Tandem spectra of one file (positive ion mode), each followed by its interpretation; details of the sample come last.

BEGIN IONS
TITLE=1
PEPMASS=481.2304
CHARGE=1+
55.0536 4 C4H7+
57.0693 7 C4H9+
67.0535 13 C5H7+
69.0691 6 C5H9+
79.0533 7 C6H7+
81.0690 11 C6H9+
85.1003 3 C6H13+
91.0533 9 C7H7+
93.0689 8 C7H9+
95.0845 11 C7H11+
105.0687 7 C8H9+
107.0843 4 C8H11+
109.1001 4 C8H13+
119.0844 9 C9H11+
120.9650 32
121.1001 4 C9H13+
129.0532 4 C6H9O3+
131.0843 4 C10H11+
133.0998 6 C10H13+
145.0999 5 C11H13+
176.9909 10 C3H7NaO5P+
195.0014 37 C3H9NaO6P+
203.1776 3 C15H23+
361.2714 13
383.2536 15 C23H36NaO3+ (H3PO4 lost)
401.2639 15 C23H38NaO4+ (HPO3 lost)
463.2175 14 C23H37NaO6P+ (H2O lost)
481.2299 100 C23H39NaO7P+ (precursor)
END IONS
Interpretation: Probably LPA 20:4, C23H39O7P, as [M+Na]+. Elutes at 885 s.

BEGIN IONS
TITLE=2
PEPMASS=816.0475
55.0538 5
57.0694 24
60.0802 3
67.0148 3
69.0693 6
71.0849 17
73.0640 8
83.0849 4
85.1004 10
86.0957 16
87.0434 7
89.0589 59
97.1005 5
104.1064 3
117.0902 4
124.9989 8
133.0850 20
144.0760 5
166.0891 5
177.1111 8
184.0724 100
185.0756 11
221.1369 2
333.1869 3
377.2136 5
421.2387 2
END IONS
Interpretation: Small ions: 144.0760 C5H10N3O2+, 133.0850 C6H13O3+, 89.0589 C4H9O2+, 87.0434 C4H7O2+, 86.0957 C5H12N+, 85.1004 C6H13+, 73.0640 C4H9O+, 71.0849 C5H11+, 69.0693 C5H9+, 57.0694 C4H9+. Often a marker: 133.0850 (polyethylene glycol unit), 89.0589 (polyethylene glycol unit); isomers are possible. Elutes at 885 s.

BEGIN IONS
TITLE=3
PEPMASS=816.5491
55.0537 6 C4H7+
57.0693 42 C4H9+
67.0148 7 C2H4NaO+
69.0692 10 C5H9+
71.0849 28 C5H11+
73.0278 4
73.0641 16 C4H9O+
83.0847 6 C6H11+
85.1004 17 C6H13+
86.0956 11 C5H12N+
87.0433 11 C4H7O2+
89.0589 100
90.0625 3
97.1003 6 C7H13+
111.1161 3
117.0901 7 C6H13O2+
124.9989 4
133.0850 36
144.0759 10
166.0895 4
177.1113 17
184.0724 63
185.0757 6
188.1017 3
221.1372 4
333.1871 6
377.2148 8
421.2412 4
END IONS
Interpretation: Best ion formula, uncertain: C45H80NNaO8P+. This ion alone may not settle the call. Elutes at 885 s.

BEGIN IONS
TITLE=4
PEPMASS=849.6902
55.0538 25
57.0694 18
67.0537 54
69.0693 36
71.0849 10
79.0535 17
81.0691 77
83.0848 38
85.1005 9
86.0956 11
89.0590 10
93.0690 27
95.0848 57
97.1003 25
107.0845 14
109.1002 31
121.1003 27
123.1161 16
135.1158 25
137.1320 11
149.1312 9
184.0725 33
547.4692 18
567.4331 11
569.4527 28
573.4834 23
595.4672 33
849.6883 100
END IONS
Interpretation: Small ions: 149.1312 C11H17+, 135.1158 C10H15+, 123.1161 C9H15+, 121.1003 C9H13+, 109.1002 C8H13+, 107.0845 C8H11+, 97.1003 C7H13+, 95.0848 C7H11+, 93.0690 C7H9+, 89.0590 C4H9O2+, 86.0956 C5H12N+, 85.1005 C6H13+, 83.0848 C6H11+, 81.0691 C6H9+, 79.0535 C6H7+, 71.0849 C5H11+, 69.0693 C5H9+, 67.0537 C5H7+, 57.0694 C4H9+, 55.0538 C4H7+. Elutes at 886 s.

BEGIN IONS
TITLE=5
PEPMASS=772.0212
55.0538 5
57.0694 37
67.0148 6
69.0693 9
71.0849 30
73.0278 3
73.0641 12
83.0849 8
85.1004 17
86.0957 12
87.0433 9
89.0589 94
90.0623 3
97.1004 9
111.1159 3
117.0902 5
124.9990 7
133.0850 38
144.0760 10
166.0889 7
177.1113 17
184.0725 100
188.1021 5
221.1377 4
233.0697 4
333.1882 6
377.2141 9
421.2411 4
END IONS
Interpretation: Small ions: 144.0760 C5H10N3O2+, 133.0850 C6H13O3+, 117.0902 C6H13O2+, 97.1004 C7H13+, 89.0589 C4H9O2+, 87.0433 C4H7O2+, 86.0957 C5H12N+, 85.1004 C6H13+, 83.0849 C6H11+, 73.0641 C4H9O+, 71.0849 C5H11+, 69.0693 C5H9+, 57.0694 C4H9+, 55.0538 C4H7+. Often a marker: 133.0850 (polyethylene glycol unit), 89.0589 (polyethylene glycol unit); isomers are possible. Elutes at 887 s.

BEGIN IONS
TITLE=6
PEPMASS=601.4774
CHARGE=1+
55.0535 25 C4H7+
56.0487 6
57.0691 15 C4H9+
67.0533 48 C5H7+
69.0689 34 C5H9+
71.0846 9 C5H11+
79.0531 16 C6H7+
81.0687 66 C6H9+
83.0843 27 C6H11+
85.1001 7 C6H13+
91.0532 8 C7H7+
93.0686 19 C7H9+
95.0842 63 C7H11+
97.0998 19 C7H13+
107.0841 18 C8H11+
109.0997 34 C8H13+
119.0840 7 C9H11+
121.0995 21 C9H13+
123.1151 15 C9H15+
135.1151 17 C10H15+
137.1306 6 C10H17+
149.1307 11 C11H17+
252.2656 31
253.2688 22
263.2338 7
264.2649 8
583.4634 7 C36H64NaO4+ (H2O lost)
601.4739 100 C36H66NaO5+ (precursor)
END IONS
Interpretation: Best ion formula, uncertain: C36H66NaO5+. Elutes at 887 s.

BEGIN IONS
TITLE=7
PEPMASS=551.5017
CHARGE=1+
55.0536 10 C4H7+
57.0692 100 C4H9+
67.0535 21 C5H7+
69.0691 19 C5H9+
71.0847 74 C5H11+
81.0689 35 C6H9+
83.0845 29 C6H11+
85.1002 45 C6H13+
89.0588 3
95.0845 55 C7H11+
97.1001 17 C7H13+
99.1159 3
109.1000 31 C8H13+
111.1157 7 C8H15+
123.1157 15 C9H15+
125.1312 3
137.1314 6 C10H17+
151.1466 3
211.2043 3
221.2242 2
239.2353 18 C16H31O+
383.1382 2
551.5007 59 C35H67O4+ (precursor)
END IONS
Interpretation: Best ion formula, uncertain: C35H67O4+. Elutes at 888 s.

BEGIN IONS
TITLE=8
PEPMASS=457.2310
55.0541 5 C4H7+
57.0694 2
67.0540 12 C5H7+
69.0696 9 C5H9+
79.0541 3 C6H7+
81.0696 15 C6H9+
83.0852 5 C6H11+
93.0694 5 C7H9+
95.0851 11 C7H11+
97.1009 3 C7H13+
107.0852 3 C8H11+
109.1008 5 C8H13+
119.0853 3 C9H11+
120.9657 34
121.1000 2 C9H13+
123.1162 4 C9H15+
133.1004 2 C10H13+
135.1158 3 C10H15+
161.1320 2 C12H17+
176.9919 8 C3H7NaO5P+
195.0023 32 C3H9NaO6P+
213.0008 3
337.2728 50
337.3192 2
359.2548 7
377.2653 11
439.2195 15 C21H37NaO6P+ (H2O lost)
457.2305 100 C21H39NaO7P+ (precursor)
END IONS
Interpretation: The ion is C21H39NaO7P+. Elutes at 888 s.

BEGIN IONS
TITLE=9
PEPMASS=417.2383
55.0538 11 C4H7+
57.0694 16 C4H9+
67.0537 27 C5H7+
69.0693 22 C5H9+
71.0852 7 C5H11+
81.0692 46 C6H9+
83.0848 16 C6H11+
84.9588 10
93.0690 12 C7H9+
95.0848 49 C7H11+
97.1003 9 C7H13+
98.9835 47 H4O4P+
107.0848 10 C8H11+
109.1005 29 C8H13+
121.1005 12 C9H13+
123.1159 16 C9H15+
133.1006 11 C10H13+
135.1161 10 C10H15+
137.1319 9 C10H17+
149.1317 10 C11H17+
151.0746 89 C9H11O2+
152.0787 7
155.0097 100 C3H8O5P+
161.1319 8 C12H17+
163.1473 8 C12H19+
245.2260 14
263.2364 35
417.2345 8 C21H38O6P+ (precursor)
END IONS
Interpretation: Best ion formula, uncertain: C21H38O6P+. Elutes at 889 s.
Ranked candidates for C21H37O6P [M+H]+: CPA(18:2(9Z,12Z)/0:0), CCCCCC=CCC=CCCCCCCCC(=O)OCC1COP(=O)(O)O1 (0.25) | none of these (0.75)

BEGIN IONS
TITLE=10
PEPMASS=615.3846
81.0692 2
93.0690 2
162.9989 8 C6H4NaO4+
181.0098 16 C6H6NaO5+
199.0203 100 C6H8NaO6+
264.2658 3
265.2712 3
309.2784 2
335.2183 10 C20H31O4+
337.2344 5 C20H33O4+
339.2484 6 C18H36NaO4+
439.3536 5 C30H47O2+ (C4H9NaO6 lost)
END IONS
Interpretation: Best ion formula, uncertain: C34H56NaO8+. Elutes at 889 s.

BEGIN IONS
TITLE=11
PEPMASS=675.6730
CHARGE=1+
55.0537 23 C4H7+
57.0693 43 C4H9+
69.0691 57 C5H9+
71.0847 28 C5H11+
81.0690 33 C6H9+
83.0846 58 C6H11+
84.0879 15
85.1003 16 C6H13+
95.0846 33 C7H11+
97.0638 15 C6H9O+
97.1002 56 C7H13+
98.1036 19
100.0745 19 C5H10NO+
109.1000 26 C8H13+
111.1156 24 C8H15+
114.0902 21 C6H12NO+
121.1000 19 C9H13+
135.1155 17 C10H15+
149.1314 17 C11H17+
184.0721 25
303.3032 14 C22H39+
304.3064 26
321.3137 18 C22H41O+
322.3167 37
323.3202 19
338.3399 53 C22H44NO+
339.3434 100
340.3463 50
END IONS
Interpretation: The ion is C44H87N2O2+. Likely class: Fatty Acyls. This ion alone may not settle the call. Elutes at 889 s.

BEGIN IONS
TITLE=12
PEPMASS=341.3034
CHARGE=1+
55.0538 19 C4H7+
56.0571 4
57.0330 23 C3H5O+
57.0694 100 C4H9+
58.0728 9
67.0536 12 C5H7+
69.0693 26 C5H9+
70.0726 13
71.0849 57 C5H11+
72.0882 6
73.0462 8
81.0691 22 C6H9+
82.0725 4
83.0848 24 C6H11+
84.0882 11
85.1004 32 C6H13+
91.0566 11
95.0847 29 C7H11+
96.0881 6
97.1003 17 C7H13+
98.1037 10
109.1003 13 C8H13+
111.1158 6 C8H15+
112.1193 4
123.1162 5 C9H15+
285.2788 5
324.3234 5
341.3035 40 C21H41O3+ (precursor)
END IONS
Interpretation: Probably MG 18:0, C21H42O4, as [M+H-H2O]+. Elutes at 890 s.

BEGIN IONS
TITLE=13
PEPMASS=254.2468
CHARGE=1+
55.0538 65 C4H7+ (C12H25NO lost)
57.0694 72 C4H9+ (C12H23NO lost)
67.0536 15 C5H7+ (C11H25NO lost)
69.0693 100 C5H9+ (C11H23NO lost)
71.0849 29 C5H11+ (C11H21NO lost)
72.0801 9 C4H10N+ (C12H22O lost)
81.0692 29 C6H9+ (C10H23NO lost)
83.0848 81 C6H11+ (C10H21NO lost)
85.1004 11 C6H13+ (C10H19NO lost)
86.0593 13 C4H8NO+ (C12H24 lost)
93.0691 18 C7H9+ (C9H23NO lost)
95.0848 25 C7H11+ (C9H21NO lost)
97.0640 18 C6H9O+ (C10H23N lost)
97.1004 48 C7H13+ (C9H19NO lost)
100.0749 22 C5H10NO+ (C11H22 lost)
107.0847 17 C8H11+ (C8H21NO lost)
109.1003 15 C8H13+ (C8H19NO lost)
111.0796 14 C7H11O+ (C9H21N lost)
111.1159 16 C8H15+ (C8H17NO lost)
114.0905 19 C6H12NO+ (C10H20 lost)
121.1002 18 C9H13+ (C7H19NO lost)
123.1159 10 C9H15+ (C7H17NO lost)
125.0952 10 C8H13O+ (C8H19N lost)
135.1159 20 C10H15+ (C6H17NO lost)
149.1314 13
219.2096 18 C16H27+ (H2O + NH3 lost)
237.2200 11 C16H29O+ (NH3 lost)
254.2469 37 C16H32NO+ (precursor)
END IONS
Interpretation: Tentatively the lipid FA 16:1 amide (C16H31NO, [M+H]+). Elutes at 890 s.

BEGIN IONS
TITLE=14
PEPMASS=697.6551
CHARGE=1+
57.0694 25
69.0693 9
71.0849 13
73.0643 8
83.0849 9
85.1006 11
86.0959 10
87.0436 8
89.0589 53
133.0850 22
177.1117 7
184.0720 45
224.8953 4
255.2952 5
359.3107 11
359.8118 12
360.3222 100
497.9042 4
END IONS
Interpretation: Small ions: 133.0850 C6H13O3+, 89.0589 C4H9O2+, 87.0436 C4H7O2+, 86.0959 C5H12N+, 85.1006 C6H13+, 83.0849 C6H11+, 73.0643 C4H9O+, 71.0849 C5H11+, 69.0693 C5H9+, 57.0694 C4H9+. Often a marker: 133.0850 (polyethylene glycol unit), 89.0589 (polyethylene glycol unit); isomers are possible. Elutes at 891 s.

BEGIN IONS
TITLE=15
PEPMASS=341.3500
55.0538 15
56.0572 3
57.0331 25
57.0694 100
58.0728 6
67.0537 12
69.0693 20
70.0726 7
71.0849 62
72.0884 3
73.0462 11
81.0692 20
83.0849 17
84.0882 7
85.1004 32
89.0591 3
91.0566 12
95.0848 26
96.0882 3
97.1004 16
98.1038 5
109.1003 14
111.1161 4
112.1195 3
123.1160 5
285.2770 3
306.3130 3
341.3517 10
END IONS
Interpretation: Formula candidates: C21H45N2O+ (score 0.48, explains 80%). Small ions: 123.1160 C9H15+, 109.1003 C8H13+, 97.1004 C7H13+, 95.0848 C7H11+, 85.1004 C6H13+, 83.0849 C6H11+, 81.0692 C6H9+, 71.0849 C5H11+, 69.0693 C5H9+, 67.0537 C5H7+, 57.0694 C4H9+, 57.0331 C3H5O+, 55.0538 C4H7+. Elutes at 892 s.

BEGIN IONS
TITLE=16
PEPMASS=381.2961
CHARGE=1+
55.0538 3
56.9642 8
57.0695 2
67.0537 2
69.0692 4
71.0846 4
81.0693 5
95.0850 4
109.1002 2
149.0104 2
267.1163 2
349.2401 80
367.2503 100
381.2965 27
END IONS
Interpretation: The ion is C21H42NaO4+. This ion alone may not settle the call. Some main peaks are unassigned, so the spectrum may be mixed. Elutes at 892 s.

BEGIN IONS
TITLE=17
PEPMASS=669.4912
57.0695 9 C4H9+
71.0850 9 C5H11+
81.0695 8 C6H9+
83.0850 8 C6H11+
85.1011 4 C6H13+
86.0957 53 C5H12N+
89.0590 20
95.0846 8 C7H11+
97.1007 5 C7H13+
102.8579 5
121.1004 6 C9H13+
133.0851 7
142.1302 5
146.9808 45 C2H5NaO4P+
187.8888 5
243.1136 6
292.0341 5
301.2137 8 C20H29O2+
313.3499 6
369.1248 5
376.3960 5
447.9637 5
480.2043 5
486.4261 100
528.5970 5
535.5203 4
559.7684 5
610.4183 56
END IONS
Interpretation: C35H71N2NaO6P+; most likely C35H71N2O6P as [M+Na]+. No structure assigned. This scan alone may not settle the call. Elutes at 893 s.

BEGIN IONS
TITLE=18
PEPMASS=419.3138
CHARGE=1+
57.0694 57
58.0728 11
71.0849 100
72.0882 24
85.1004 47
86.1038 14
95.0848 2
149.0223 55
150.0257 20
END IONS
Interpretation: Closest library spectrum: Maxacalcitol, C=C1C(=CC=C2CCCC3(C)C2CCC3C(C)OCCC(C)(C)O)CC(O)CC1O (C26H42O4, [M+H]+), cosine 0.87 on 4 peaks; too weak to name it. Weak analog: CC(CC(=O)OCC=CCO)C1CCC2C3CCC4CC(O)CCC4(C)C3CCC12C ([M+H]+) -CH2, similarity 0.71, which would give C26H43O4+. Formula candidates: C26H43O4+ (score 0.74, explains 67%). Assuming C26H43O4+: peaks explained: 149.0223 C8H5O3+, 85.1004 C6H13+, 71.0849 C5H11+, 57.0694 C4H9+. Elutes at 893 s.

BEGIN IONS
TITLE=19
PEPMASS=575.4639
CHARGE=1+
55.0538 40 C4H7+
57.0694 62 C4H9+
67.0537 69 C5H7+
69.0693 50 C5H9+
71.0849 47 C5H11+
79.0536 18 C6H7+
81.0692 99 C6H9+
83.0848 60 C6H11+
85.1004 27 C6H13+
93.0691 26 C7H9+
95.0848 100 C7H11+
97.1004 66 C7H13+
107.0847 22 C8H11+
109.1003 51 C8H13+
111.1159 11 C8H15+
119.0848 8 C9H11+
121.1003 22 C9H13+
123.1160 29 C9H15+
125.0952 37 C8H13O+
133.1003 11 C10H13+
135.1159 18 C10H15+
137.1317 14 C10H17+
147.1159 7 C11H15+
149.1316 9 C11H17+
189.1111 22 C9H17O4+
239.2361 8
263.2358 10 C18H31O+
557.4542 17
END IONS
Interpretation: Best ion formula, uncertain: C36H63O5+. Elutes at 894 s.

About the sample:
Source: Homo sapiens
Acquired on: Orbitrap Fusion Lumos
Material: plasma (NIST RM 8231 suite)
Group: suite 1 material B
Extract: cold ethanol protein precipitation
Method: C18 HSS T3, positive mode
Dataset: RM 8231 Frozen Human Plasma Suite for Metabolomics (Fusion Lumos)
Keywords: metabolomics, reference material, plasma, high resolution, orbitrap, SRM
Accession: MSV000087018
